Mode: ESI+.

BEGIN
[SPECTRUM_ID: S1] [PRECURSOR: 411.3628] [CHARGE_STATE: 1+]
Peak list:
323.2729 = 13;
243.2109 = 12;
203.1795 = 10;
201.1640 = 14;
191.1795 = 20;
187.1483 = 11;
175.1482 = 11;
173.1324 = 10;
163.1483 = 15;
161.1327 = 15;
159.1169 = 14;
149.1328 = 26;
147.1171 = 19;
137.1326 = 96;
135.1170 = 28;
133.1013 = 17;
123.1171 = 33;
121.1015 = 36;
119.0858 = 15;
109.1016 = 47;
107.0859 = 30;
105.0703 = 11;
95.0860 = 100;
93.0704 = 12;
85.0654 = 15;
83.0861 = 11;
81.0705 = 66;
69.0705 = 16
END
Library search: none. Formula: undetermined. Low-mass fragments fit 173.1324 C13H17+, 163.1483 C12H19+, 161.1327 C12H17+, 159.1169 C12H15+, 149.1328 C11H17+, 147.1171 C11H15+, 137.1326 C10H17+, 135.1170 C10H15+, 133.1013 C10H13+, 123.1171 C9H15+, 119.0858 C9H11+, 109.1016 C8H13+, 107.0859 C8H11+, 105.0703 C8H9+, 95.0860 C7H11+, 93.0704 C7H9+, 85.0654 C5H9O+, 83.0861 C6H11+, 81.0705 C6H9+, 69.0705 C5H9+. Observed at 7.8 min.

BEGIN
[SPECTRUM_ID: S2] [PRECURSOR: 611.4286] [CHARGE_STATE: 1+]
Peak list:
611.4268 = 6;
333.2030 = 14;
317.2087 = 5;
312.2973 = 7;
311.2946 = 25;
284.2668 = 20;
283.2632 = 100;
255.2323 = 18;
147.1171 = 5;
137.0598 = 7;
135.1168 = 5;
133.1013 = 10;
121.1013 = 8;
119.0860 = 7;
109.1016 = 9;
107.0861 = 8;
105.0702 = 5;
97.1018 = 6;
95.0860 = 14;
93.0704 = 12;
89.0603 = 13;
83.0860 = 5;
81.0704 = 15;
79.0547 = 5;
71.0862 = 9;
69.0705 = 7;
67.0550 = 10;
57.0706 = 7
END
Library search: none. Formula: undetermined. Low-mass fragments fit 147.1171 C11H15+, 135.1168 C10H15+, 133.1013 C10H13+, 119.0860 C9H11+, 109.1016 C8H13+, 107.0861 C8H11+, 97.1018 C7H13+, 95.0860 C7H11+, 93.0704 C7H9+, 89.0603 C4H9O2+, 83.0860 C6H11+, 81.0704 C6H9+, 79.0547 C6H7+, 71.0862 C5H11+, 69.0705 C5H9+. Observed at 7.8 min.

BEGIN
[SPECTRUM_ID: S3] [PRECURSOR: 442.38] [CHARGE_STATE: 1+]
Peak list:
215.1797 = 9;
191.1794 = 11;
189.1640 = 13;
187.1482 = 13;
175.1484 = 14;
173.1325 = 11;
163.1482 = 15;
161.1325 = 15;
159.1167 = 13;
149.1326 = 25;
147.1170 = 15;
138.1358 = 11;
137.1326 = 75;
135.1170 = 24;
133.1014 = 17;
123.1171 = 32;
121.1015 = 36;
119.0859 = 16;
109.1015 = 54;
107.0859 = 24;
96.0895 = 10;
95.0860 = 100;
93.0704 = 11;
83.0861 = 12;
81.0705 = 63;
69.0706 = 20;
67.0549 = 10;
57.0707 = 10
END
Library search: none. Formula: undetermined. Low-mass fragments fit 173.1325 C13H17+, 163.1482 C12H19+, 161.1325 C12H17+, 159.1167 C12H15+, 149.1326 C11H17+, 147.1170 C11H15+, 137.1326 C10H17+, 135.1170 C10H15+, 133.1014 C10H13+, 123.1171 C9H15+, 119.0859 C9H11+, 109.1015 C8H13+, 107.0859 C8H11+, 95.0860 C7H11+, 93.0704 C7H9+, 83.0861 C6H11+, 81.0705 C6H9+, 69.0706 C5H9+. Observed at 7.8 min.

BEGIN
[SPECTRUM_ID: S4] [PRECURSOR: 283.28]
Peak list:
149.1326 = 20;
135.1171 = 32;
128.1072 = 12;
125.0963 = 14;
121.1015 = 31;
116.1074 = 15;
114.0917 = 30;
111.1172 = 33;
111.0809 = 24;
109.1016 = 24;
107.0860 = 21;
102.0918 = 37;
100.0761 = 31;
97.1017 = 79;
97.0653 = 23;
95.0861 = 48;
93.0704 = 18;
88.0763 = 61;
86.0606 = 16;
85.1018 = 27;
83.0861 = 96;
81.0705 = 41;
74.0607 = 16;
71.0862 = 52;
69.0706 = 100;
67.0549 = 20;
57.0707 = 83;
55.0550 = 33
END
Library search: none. Formula: undetermined. Low-mass fragments fit 83.0861 C6H11+, 81.0705 C6H9+, 74.0607 C3H8NO+, 71.0862 C5H11+. Observed at 7.9 min.

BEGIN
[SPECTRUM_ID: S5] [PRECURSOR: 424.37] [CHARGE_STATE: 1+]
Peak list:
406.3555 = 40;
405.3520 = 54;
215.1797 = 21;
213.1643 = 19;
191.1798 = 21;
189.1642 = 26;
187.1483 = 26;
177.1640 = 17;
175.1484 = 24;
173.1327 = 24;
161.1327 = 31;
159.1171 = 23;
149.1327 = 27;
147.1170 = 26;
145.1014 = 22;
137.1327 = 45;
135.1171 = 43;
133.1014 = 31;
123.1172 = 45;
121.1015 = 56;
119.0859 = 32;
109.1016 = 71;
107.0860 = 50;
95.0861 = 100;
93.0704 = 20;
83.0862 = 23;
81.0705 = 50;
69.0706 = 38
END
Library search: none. Formula: undetermined. Low-mass fragments fit 173.1327 C13H17+, 161.1327 C12H17+, 159.1171 C12H15+, 149.1327 C11H17+, 147.1170 C11H15+, 145.1014 C11H13+, 137.1327 C10H17+, 135.1171 C10H15+, 133.1014 C10H13+, 123.1172 C9H15+, 119.0859 C9H11+, 109.1016 C8H13+, 107.0860 C8H11+, 95.0861 C7H11+, 93.0704 C7H9+, 83.0862 C6H11+, 81.0705 C6H9+. Observed at 7.9 min.

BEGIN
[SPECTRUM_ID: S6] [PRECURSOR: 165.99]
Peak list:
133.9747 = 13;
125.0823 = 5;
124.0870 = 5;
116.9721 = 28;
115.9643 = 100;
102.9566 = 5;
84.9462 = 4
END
Likely inorganic or metal-containing ion. Estimated probability 0.80. Observed at 7.9 min.

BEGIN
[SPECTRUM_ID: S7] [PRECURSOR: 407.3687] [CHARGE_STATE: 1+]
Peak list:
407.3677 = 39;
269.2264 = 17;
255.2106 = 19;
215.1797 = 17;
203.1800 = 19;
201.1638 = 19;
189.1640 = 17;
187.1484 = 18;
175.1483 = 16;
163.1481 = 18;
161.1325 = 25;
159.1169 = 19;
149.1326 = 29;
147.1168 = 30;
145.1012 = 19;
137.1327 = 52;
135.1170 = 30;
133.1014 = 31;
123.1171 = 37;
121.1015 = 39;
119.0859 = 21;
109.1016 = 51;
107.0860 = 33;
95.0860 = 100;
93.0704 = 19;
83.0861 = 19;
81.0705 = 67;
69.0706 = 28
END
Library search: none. Formula: undetermined. Low-mass fragments fit 163.1481 C12H19+, 161.1325 C12H17+, 159.1169 C12H15+, 149.1326 C11H17+, 147.1168 C11H15+, 145.1012 C11H13+, 137.1327 C10H17+, 135.1170 C10H15+, 133.1014 C10H13+, 123.1171 C9H15+, 119.0859 C9H11+, 109.1016 C8H13+, 107.0860 C8H11+, 95.0860 C7H11+, 93.0704 C7H9+, 83.0861 C6H11+, 81.0705 C6H9+. Observed at 7.9 min.

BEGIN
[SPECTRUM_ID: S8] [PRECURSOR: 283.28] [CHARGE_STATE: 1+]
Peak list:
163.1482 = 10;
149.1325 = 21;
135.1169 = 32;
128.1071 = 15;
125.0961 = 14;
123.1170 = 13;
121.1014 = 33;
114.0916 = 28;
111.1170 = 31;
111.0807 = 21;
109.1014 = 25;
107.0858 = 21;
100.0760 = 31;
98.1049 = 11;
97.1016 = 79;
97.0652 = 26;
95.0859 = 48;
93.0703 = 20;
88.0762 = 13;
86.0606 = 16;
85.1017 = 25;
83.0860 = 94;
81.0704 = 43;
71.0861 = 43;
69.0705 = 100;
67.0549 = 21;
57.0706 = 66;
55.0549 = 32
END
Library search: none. Formula: undetermined. Low-mass fragments fit 83.0860 C6H11+, 81.0704 C6H9+, 71.0861 C5H11+, 69.0705 C5H9+, 67.0549 C5H7+. Observed at 7.9 min.

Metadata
Sample origin: Euphorbiaceae
MS platform: Q-Exactive Plus
Study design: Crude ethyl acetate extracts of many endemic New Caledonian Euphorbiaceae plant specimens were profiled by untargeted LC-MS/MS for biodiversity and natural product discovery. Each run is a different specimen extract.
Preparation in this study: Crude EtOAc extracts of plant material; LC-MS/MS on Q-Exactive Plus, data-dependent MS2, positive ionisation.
Method: Q-Exactive Plus, ddMS2, positive mode
Material: plant crude extract
Setting: New Caledonia
Extract: ethyl acetate
Project: New Caledonian Euphorbiaceae part2
Repository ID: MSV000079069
